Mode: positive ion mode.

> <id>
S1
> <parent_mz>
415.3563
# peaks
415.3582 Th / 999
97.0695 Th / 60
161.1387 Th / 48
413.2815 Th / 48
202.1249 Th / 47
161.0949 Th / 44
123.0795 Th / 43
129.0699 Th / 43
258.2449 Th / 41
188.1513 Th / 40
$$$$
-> Best ion formula, uncertain: C28H47O2+. This scan alone may not settle the call. Retention 681 s.

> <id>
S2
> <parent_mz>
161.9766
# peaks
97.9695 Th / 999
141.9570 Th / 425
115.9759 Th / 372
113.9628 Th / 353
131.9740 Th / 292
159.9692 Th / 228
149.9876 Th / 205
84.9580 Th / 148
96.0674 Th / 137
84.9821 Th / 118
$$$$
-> Reads as inorganic or metal-containing ion. Retention 899 s.

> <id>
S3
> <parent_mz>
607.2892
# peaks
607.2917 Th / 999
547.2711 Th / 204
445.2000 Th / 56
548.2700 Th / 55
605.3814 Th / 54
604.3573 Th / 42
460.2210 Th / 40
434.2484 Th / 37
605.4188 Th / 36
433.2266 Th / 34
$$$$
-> Best ion formula, uncertain: C33H44NaO9+. This scan alone may not settle the call. Retention 671 s.

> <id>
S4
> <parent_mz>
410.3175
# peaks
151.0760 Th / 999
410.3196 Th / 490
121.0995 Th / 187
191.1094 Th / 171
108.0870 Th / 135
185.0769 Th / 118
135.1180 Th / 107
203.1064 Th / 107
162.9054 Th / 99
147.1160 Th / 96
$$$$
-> By mass alone: 151.0760 C9H11O2+, 147.1160 C11H15+. No formula scored well. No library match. Retention 705 s.

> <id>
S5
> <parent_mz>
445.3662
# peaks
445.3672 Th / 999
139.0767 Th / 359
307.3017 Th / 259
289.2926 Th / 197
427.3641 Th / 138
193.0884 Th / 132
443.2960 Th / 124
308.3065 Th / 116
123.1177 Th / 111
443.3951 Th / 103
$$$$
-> Best ion formula, uncertain: C29H49O3+. This scan alone may not settle the call. Retention 735 s.

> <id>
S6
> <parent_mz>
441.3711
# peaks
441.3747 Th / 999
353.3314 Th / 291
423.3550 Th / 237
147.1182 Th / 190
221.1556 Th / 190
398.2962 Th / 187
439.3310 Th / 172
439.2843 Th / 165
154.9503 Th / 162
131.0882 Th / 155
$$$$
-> Best ion formula, uncertain: C30H49O2+. This scan alone may not settle the call. Retention 662 s.

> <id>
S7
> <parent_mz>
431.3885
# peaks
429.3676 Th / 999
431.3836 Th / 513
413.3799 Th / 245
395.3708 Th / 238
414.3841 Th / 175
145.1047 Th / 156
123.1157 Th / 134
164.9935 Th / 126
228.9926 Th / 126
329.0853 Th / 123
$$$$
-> Precursor loses H2O to 413.3799. No formula scored well. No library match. Retention 720 s.

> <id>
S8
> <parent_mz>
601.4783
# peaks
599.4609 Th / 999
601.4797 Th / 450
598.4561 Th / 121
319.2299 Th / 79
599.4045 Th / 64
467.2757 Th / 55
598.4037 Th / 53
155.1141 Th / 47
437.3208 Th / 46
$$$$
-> Best ion formula, uncertain: C36H66NaO5+. This ion alone may not settle the call. Retention 746 s.

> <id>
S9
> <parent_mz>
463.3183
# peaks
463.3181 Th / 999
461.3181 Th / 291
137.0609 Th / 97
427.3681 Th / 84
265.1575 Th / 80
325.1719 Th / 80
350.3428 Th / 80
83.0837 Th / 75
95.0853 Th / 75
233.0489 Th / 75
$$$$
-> Best ion formula, uncertain: C29H44NaO3+. This ion alone may not settle the call. Retention 681 s.

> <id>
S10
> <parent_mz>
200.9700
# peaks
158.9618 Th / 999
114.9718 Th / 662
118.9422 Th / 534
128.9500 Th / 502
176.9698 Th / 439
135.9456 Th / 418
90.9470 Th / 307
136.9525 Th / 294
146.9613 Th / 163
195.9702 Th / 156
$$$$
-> Reads as inorganic or metal-containing ion. Retention 901 s.

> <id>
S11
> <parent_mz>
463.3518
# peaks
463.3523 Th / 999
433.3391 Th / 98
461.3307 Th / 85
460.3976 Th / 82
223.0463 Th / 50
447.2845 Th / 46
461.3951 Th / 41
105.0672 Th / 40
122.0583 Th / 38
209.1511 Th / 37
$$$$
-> No formula scored well. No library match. Retention 683 s.

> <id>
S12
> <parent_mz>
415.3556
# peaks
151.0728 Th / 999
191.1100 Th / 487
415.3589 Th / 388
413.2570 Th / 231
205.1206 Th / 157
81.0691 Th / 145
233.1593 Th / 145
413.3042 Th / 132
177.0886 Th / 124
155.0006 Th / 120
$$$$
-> Best ion formula, uncertain: C28H47O2+. This scan alone may not settle the call. Much of the strong signal is not assigned to this ion. Retention 739 s.

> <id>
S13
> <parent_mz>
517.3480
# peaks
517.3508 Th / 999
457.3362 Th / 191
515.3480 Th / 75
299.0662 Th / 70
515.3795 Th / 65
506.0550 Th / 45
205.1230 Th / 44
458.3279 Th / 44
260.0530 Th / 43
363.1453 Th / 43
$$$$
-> Best ion formula, uncertain: C29H50NaO6+. This scan alone may not settle the call. Retention 694 s.

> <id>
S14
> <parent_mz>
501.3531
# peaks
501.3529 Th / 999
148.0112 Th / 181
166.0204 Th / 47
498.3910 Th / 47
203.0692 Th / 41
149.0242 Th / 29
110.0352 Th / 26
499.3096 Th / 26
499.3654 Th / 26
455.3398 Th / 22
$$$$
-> Best ion formula, uncertain: C29H50NaO5+. This ion alone may not settle the call. Retention 707 s.

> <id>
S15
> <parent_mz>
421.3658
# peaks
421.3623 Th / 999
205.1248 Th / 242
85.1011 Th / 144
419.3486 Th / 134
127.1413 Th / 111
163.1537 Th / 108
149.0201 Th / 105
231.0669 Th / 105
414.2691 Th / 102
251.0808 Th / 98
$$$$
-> By mass alone: 85.1011 C6H13+. No formula scored well. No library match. Retention 732 s.

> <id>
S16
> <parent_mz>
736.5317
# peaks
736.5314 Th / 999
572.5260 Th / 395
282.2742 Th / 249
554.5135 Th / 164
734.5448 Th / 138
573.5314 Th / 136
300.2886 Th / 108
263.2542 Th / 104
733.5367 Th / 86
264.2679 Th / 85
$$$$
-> Best ion formula, uncertain: C42H74NO9+. This scan alone may not settle the call. Retention 716 s.

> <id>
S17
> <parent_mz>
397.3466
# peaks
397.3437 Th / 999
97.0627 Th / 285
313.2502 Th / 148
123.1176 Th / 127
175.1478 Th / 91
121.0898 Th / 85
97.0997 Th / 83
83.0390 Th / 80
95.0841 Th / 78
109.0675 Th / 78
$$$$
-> Best ion formula, uncertain: C28H45O+. Retention 757 s.

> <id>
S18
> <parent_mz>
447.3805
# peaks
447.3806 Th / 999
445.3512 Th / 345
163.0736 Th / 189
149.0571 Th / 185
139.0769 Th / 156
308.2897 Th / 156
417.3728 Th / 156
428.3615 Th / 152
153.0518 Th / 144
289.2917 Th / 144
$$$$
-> No formula scored well. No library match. Retention 741 s.

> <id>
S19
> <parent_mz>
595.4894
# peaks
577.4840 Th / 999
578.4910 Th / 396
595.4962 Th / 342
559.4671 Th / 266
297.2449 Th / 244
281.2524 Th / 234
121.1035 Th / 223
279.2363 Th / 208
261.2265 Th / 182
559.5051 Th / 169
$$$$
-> The ion is C36H67O6+. This scan alone may not settle the call. Retention 676 s.

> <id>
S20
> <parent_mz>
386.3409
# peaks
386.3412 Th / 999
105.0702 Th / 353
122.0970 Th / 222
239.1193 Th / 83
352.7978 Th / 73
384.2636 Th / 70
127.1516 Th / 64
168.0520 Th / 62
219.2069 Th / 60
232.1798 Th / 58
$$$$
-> Best ion formula, uncertain: C26H44NO+. Retention 673 s.

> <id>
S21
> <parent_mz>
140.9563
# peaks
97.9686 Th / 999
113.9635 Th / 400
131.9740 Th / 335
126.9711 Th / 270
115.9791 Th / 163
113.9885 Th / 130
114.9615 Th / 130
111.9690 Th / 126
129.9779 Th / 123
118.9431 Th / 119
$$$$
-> Reads as inorganic or metal-containing ion. Retention 898 s.

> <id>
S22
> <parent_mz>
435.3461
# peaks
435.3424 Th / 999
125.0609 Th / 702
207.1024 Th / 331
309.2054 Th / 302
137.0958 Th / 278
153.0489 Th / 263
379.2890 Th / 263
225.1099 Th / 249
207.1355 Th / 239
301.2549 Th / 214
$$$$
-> No formula scored well. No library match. Retention 721 s.

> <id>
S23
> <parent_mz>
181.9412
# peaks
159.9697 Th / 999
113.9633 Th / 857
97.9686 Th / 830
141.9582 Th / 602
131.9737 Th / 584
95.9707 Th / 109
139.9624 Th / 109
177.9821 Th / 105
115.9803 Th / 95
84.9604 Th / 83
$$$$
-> Reads as inorganic or metal-containing ion. Retention 901 s.

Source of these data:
Organism: Mus musculus
Instrument: maXis
Antibiotics: none
Method: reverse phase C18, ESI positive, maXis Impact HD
Strain: FVB
Extract: ethanol-water (9:1)
Treatment: normal chow diet
Material: feces
Time: 2-3 months
Data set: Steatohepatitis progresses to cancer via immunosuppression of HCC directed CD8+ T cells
